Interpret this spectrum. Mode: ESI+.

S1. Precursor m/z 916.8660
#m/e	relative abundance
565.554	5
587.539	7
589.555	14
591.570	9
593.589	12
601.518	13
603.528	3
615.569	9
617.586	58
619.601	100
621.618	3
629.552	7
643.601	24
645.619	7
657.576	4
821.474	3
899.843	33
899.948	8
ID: Precursor loses NH3 to 899.843. Tentative composition C59H114NO5+. Eluted at 675 s.

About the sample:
Study design: Lipidomics of plasma, kidney, sciatic nerve and retina from control (db/m) and diabetic (db/db) mice. The study compares diabetic with control animals within each tissue to look at microvascular complications.
Run type: pooled QC
Study: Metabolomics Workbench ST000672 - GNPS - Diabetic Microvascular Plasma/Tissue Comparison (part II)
